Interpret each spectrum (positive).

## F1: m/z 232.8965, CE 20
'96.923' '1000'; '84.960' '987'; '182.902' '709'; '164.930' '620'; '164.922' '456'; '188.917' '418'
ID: Reads as inorganic or metal-containing ion. Estimated probability 0.65. Retention 0.9 min.

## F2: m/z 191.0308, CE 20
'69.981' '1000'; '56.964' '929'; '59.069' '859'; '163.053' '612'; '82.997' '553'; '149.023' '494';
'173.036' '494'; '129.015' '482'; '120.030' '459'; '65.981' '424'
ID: No formula scored well. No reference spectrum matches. Retention 1.1 min.

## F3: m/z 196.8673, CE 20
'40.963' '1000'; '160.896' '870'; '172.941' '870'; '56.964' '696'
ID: Reads as inorganic or metal-containing ion. Estimated probability 0.65. Retention 0.9 min.

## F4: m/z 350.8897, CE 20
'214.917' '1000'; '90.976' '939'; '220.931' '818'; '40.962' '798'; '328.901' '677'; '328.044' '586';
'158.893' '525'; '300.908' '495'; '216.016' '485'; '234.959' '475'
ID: Reads as inorganic or metal-containing ion. Estimated probability 0.65. Retention 0.8 min.

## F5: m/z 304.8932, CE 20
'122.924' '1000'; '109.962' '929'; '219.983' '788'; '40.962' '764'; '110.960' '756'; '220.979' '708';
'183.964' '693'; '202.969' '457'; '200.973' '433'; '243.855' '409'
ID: Reads as inorganic or metal-containing ion. Estimated probability 0.65. Retention 0.8 min.

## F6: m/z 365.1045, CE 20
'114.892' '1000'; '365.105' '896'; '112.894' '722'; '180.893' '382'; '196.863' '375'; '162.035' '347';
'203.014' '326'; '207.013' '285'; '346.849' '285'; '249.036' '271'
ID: Ion formula probably C12H22NaO11+. A better scan would help confirm this. Some main peaks are unassigned, so the spectrum may be mixed. Retention 1.1 min.

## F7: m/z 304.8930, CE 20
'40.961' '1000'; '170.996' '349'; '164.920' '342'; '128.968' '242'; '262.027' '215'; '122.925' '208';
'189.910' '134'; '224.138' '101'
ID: Reads as inorganic or metal-containing ion. Estimated probability 0.65. Retention 0.9 min.

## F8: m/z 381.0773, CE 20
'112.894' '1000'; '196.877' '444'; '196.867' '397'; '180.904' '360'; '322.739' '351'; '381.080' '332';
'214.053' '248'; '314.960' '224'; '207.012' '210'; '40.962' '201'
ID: Reads as inorganic or metal-containing ion. Estimated probability 0.65. Retention 1.0 min.

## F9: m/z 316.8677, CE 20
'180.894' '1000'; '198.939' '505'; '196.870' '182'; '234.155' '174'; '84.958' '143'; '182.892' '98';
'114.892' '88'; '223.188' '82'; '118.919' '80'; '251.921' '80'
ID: Reads as inorganic or metal-containing ion. Estimated probability 0.65. Retention 0.9 min.

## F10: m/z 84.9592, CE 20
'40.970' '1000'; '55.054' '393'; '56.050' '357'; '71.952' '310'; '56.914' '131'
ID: Reads as inorganic or metal-containing ion. A better scan would help confirm this. Estimated probability 0.78. Retention 0.9 min.

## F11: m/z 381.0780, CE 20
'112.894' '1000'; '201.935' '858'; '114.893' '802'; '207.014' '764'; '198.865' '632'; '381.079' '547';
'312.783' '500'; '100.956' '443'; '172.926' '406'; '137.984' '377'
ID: Reads as inorganic or metal-containing ion. Estimated probability 0.65. The spectrum may be mixed. Retention 1.0 min.

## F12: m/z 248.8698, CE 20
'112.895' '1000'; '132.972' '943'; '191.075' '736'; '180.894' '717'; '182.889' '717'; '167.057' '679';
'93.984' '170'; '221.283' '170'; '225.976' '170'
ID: Reads as inorganic or metal-containing ion. Estimated probability 0.65. Retention 0.9 min.

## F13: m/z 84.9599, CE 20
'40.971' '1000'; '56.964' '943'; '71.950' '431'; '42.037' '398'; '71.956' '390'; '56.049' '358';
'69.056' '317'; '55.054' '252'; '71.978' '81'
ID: Reads as inorganic or metal-containing ion. A better scan would help confirm this. Estimated probability 0.78. Retention 0.9 min.

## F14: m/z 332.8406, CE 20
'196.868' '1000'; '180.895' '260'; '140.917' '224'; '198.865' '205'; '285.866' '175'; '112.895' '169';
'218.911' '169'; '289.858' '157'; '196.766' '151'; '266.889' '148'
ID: Reads as inorganic or metal-containing ion. Estimated probability 0.65. Retention 0.9 min.

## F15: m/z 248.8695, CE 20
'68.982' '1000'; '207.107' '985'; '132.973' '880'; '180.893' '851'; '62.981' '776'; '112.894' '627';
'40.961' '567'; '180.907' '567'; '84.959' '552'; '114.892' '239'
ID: Reads as inorganic or metal-containing ion. Estimated probability 0.65. Retention 0.9 min.

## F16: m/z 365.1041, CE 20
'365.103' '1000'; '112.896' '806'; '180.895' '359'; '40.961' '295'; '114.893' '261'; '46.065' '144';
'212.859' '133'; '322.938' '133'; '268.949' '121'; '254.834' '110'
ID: Ion formula probably C12H22NaO11+. A better scan would help confirm this. Some main peaks are unassigned, so the spectrum may be mixed. Retention 1.0 min.

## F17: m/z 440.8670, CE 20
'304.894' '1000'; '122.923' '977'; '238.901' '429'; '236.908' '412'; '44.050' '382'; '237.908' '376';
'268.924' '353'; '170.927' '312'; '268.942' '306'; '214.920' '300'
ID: Reads as inorganic or metal-containing ion. Estimated probability 0.65. Retention 0.8 min.

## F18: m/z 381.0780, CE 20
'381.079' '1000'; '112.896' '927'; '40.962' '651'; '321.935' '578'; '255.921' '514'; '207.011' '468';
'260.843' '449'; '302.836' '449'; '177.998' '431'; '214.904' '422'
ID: Reads as inorganic or metal-containing ion. Estimated probability 0.65. Retention 1.1 min.

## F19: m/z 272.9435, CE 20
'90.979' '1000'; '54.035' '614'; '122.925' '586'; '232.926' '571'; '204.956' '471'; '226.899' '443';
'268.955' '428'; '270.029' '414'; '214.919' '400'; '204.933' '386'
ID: Reads as inorganic or metal-containing ion. Estimated probability 0.65. Retention 0.9 min.

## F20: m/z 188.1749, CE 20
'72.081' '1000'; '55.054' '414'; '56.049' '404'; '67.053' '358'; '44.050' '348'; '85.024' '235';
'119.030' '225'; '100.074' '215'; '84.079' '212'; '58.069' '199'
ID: C9H22N3O+; most likely C9H21N3O as [M+H]+. No structure assigned. Estimated probability 0.82. Retention 1.1 min.
Peak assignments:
  44.050 C2H6N+
  55.054 C4H7+
  56.049 C3H6N+
  67.053 C5H7+
  72.081 C4H10N+
  100.074 C5H10NO+ loss of C4H12N2
Candidates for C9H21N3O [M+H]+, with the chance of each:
  N1-Acetylspermidine, CC(=O)NCCCNCCCCN: 0.12
  N8-Acetylspermidine, CC(=O)NCCCCNCCCN: 0.05
  none of these: 0.83

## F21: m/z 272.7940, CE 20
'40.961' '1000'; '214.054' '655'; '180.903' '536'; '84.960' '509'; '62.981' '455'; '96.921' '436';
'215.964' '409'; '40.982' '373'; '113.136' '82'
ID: Reads as inorganic or metal-containing ion. Estimated probability 0.65. Retention 1.0 min.

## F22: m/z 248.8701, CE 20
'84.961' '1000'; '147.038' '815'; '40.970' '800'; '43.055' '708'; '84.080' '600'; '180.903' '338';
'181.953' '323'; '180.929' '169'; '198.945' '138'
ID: Reads as inorganic or metal-containing ion. Estimated probability 0.65. Retention 0.9 min.

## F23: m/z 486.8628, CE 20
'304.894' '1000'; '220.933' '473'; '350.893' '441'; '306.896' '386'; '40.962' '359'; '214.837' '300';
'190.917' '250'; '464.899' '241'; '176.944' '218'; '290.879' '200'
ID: Reads as inorganic or metal-containing ion. Estimated probability 0.65. Retention 0.8 min.

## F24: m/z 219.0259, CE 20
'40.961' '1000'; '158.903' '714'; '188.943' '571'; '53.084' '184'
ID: Reads as inorganic or metal-containing ion. Estimated probability 0.65. Retention 0.9 min.

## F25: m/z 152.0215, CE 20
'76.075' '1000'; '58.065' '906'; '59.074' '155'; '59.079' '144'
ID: Ion formula C4H7KN3O+; adduct and structure open. This ion alone may not settle the call. Some main peaks are unassigned, so the spectrum may be mixed. Retention 1.1 min.

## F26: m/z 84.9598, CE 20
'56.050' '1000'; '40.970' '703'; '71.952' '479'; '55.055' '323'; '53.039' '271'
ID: Reads as inorganic or metal-containing ion. A better scan would help confirm this. Estimated probability 0.78. Retention 0.9 min.

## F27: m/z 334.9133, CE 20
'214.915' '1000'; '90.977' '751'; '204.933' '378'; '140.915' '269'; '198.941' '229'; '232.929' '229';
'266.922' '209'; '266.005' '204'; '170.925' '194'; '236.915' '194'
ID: Reads as inorganic or metal-containing ion. Estimated probability 0.65. Retention 0.8 min.

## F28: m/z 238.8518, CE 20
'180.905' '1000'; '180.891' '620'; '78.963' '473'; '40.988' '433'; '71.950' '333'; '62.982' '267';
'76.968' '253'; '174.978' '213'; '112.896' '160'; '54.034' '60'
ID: Reads as inorganic or metal-containing ion. Estimated probability 0.65. The spectrum may be mixed. Retention 0.9 min.

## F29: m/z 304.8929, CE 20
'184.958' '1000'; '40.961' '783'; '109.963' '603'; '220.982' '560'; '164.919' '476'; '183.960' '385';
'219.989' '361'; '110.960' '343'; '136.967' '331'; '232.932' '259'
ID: Reads as inorganic or metal-containing ion. Estimated probability 0.65. Retention 0.9 min.

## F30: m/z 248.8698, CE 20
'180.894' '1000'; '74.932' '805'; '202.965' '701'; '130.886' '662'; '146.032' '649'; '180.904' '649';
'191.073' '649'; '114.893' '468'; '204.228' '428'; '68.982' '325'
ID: Reads as inorganic or metal-containing ion. Estimated probability 0.65. Retention 0.9 min.

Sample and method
Organism or sample type: Homo sapiens
MS platform: Bruker TIMS tof MS
Preparation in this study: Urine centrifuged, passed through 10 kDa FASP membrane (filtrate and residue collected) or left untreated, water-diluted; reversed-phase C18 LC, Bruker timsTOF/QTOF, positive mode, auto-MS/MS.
This injection: extract: FASP residue (concentrate); material: urine; chromatography: Reversed phase; Bruker Intensity Solo 1.8 C18-2 (2.1 × 100 mm 1.8 μm 90 Å)
Title: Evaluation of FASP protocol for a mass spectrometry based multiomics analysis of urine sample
